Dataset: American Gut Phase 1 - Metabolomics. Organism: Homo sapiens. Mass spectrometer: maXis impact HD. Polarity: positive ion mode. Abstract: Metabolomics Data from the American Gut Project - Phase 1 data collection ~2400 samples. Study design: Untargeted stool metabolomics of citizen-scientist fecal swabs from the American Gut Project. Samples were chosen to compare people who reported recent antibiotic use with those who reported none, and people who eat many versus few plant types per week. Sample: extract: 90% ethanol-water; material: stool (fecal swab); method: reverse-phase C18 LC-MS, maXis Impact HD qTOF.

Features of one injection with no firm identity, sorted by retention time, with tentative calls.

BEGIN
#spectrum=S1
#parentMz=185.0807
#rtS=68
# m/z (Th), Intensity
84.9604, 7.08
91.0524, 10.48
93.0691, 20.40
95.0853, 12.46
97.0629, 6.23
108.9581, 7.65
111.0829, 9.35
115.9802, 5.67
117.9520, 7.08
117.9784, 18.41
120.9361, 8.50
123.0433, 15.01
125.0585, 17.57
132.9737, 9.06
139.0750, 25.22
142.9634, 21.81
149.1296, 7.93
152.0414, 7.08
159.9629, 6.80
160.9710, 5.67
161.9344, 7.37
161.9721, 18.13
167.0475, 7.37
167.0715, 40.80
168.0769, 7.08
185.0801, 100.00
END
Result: C9H13O4+; most likely C9H12O4 as [M+H]+. No structure assigned.

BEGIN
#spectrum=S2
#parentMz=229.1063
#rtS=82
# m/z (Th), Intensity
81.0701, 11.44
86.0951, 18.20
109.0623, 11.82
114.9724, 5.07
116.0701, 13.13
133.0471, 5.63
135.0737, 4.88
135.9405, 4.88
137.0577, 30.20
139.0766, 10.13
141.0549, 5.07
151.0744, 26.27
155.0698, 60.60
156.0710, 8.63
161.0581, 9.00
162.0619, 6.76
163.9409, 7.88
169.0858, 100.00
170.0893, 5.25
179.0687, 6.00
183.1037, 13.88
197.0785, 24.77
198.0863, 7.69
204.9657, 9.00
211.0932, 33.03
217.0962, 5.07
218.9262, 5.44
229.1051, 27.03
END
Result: Precursor loses CH4O to 197.0785, C2H4O2 to 169.0858. Small ions: 141.0549 C7H9O3+, 81.0701 C6H9+.

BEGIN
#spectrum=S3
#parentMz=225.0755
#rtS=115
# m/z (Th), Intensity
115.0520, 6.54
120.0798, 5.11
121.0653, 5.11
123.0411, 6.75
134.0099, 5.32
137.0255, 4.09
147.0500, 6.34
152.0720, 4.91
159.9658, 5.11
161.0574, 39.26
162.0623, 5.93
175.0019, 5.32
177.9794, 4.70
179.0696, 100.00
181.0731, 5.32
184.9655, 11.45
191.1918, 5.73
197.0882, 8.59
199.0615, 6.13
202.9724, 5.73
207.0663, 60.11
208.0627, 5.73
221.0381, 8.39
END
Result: C11H13O5+; most likely C11H12O5 as [M+H]+. No structure assigned.

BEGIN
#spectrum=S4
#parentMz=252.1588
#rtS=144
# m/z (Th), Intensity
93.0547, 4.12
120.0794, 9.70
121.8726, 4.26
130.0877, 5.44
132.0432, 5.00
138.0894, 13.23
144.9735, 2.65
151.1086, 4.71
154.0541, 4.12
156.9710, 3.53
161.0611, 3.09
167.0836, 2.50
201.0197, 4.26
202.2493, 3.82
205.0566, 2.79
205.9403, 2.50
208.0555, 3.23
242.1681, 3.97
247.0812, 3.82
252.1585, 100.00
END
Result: Ion formula probably C14H22NO3+. A better scan would help confirm this.

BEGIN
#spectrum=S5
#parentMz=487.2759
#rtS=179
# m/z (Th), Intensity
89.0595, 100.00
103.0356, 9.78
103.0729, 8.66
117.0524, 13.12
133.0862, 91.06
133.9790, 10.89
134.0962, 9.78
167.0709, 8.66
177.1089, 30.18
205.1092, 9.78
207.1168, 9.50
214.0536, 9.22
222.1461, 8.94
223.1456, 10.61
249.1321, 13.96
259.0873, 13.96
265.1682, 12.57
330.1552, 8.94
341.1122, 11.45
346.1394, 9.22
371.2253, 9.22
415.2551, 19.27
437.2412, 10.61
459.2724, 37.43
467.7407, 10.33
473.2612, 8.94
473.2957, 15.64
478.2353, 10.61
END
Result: Composition C21H43O12+; not identified further. A better scan would help confirm this.

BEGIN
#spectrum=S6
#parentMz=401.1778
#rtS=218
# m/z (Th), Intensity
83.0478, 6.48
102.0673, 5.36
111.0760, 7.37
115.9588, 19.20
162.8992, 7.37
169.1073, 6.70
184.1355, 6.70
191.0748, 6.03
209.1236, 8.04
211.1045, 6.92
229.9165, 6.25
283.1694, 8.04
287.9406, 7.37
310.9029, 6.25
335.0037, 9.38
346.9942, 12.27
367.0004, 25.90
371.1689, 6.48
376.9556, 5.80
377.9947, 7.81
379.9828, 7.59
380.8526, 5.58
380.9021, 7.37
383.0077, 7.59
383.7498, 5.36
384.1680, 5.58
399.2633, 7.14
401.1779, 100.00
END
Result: Small ions: 169.1073 C7H13N4O+.

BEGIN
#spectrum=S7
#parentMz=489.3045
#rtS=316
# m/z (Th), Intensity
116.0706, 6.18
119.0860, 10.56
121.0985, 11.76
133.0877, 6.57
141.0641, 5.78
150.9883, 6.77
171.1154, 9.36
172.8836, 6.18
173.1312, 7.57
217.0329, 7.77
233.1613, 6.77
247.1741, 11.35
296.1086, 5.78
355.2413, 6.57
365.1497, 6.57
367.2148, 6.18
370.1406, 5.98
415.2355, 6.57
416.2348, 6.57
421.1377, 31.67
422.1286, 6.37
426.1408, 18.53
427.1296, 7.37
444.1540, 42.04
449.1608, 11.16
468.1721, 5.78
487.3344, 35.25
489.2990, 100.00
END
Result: Small ions: 173.1312 C13H17+, 119.0860 C9H11+, 116.0706 C5H10NO2+.

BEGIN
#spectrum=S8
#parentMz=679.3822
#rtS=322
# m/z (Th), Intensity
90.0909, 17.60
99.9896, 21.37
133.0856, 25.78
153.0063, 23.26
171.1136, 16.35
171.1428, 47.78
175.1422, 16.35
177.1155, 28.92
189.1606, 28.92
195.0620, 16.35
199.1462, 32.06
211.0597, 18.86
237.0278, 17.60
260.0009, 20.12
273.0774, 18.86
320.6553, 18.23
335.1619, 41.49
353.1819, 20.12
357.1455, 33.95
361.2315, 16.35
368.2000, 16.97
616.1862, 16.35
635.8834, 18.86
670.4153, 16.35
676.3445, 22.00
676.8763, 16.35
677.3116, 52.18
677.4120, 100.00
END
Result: Small ions: 133.0856 C6H13O3+, 90.0909 C4H12NO+.

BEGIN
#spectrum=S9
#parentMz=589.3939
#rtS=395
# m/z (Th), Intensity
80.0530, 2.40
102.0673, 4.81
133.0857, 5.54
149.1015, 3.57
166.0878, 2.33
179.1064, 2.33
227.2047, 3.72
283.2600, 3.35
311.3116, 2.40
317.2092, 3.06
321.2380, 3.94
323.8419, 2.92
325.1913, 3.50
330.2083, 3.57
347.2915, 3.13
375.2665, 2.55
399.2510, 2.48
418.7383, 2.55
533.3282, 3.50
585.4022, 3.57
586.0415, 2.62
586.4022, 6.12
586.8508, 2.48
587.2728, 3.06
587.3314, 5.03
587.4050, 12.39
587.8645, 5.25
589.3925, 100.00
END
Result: Precursor loses C4H8 to 533.3282. Small ions: 133.0857 C6H13O3+.

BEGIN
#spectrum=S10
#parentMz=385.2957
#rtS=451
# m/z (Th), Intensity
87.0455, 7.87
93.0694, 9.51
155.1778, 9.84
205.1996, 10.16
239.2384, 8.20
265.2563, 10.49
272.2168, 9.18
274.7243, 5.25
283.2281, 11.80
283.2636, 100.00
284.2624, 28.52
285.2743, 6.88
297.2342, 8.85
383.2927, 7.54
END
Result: Ion formula probably C22H41O5+. Another ion of the same compound would help confirm this. Confidence 0.61.
Annotated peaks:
- 93.0694 C7H9+
- 283.2636 C18H35O2+

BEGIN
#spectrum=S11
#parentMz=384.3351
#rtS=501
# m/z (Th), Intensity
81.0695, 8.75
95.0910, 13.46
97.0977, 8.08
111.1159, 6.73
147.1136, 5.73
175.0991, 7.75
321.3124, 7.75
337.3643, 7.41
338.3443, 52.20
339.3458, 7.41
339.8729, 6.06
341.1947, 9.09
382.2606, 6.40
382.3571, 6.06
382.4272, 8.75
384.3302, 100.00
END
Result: Small ions: 111.1159 C8H15+, 81.0695 C6H9+.

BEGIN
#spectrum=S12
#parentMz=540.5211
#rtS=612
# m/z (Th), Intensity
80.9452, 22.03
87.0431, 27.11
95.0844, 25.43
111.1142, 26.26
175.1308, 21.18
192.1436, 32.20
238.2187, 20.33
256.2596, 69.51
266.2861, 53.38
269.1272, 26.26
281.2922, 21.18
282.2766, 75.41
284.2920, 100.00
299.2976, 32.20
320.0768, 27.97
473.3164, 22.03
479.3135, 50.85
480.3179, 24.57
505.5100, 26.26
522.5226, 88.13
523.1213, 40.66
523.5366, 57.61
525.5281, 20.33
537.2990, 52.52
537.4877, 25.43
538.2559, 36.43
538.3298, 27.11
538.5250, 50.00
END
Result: Small ions: 95.0844 C7H11+, 87.0431 C4H7O2+.
